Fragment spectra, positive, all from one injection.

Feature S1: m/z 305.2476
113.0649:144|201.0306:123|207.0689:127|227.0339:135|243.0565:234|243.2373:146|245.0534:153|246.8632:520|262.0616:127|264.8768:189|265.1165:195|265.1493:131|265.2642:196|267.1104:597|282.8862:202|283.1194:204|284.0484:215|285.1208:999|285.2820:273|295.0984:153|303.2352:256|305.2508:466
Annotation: Ion formula probably C18H34NaO2+. This ion alone may not settle the call. Much of the strong signal is not assigned to this ion. Retention 104 s.

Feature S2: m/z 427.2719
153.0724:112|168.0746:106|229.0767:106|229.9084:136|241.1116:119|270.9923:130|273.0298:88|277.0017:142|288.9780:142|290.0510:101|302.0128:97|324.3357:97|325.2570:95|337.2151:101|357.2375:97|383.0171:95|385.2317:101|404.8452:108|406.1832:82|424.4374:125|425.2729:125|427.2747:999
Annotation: Ion formula probably C20H43O7S+. This ion alone may not settle the call. Retention 410 s.

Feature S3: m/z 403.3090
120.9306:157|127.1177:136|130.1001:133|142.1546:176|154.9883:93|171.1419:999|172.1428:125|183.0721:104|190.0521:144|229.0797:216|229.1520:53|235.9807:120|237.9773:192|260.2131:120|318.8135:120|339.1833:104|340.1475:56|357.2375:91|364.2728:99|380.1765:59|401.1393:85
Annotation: Composition C22H43O6+; not identified further. This scan alone may not settle the call. Much of the strong signal is not assigned to this ion. Retention 440 s.

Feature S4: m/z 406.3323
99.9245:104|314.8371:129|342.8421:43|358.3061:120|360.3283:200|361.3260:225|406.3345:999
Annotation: Ion formula probably C25H44NO3+. This scan alone may not settle the call. Retention 570 s.

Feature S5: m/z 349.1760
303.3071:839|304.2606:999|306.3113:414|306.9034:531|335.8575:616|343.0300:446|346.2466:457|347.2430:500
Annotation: Ion formula probably C18H25N2O5+. This ion alone may not settle the call. Retention 581 s.

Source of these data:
Organism listed for the study: Homo sapiens
Instrument: maXis
Preparation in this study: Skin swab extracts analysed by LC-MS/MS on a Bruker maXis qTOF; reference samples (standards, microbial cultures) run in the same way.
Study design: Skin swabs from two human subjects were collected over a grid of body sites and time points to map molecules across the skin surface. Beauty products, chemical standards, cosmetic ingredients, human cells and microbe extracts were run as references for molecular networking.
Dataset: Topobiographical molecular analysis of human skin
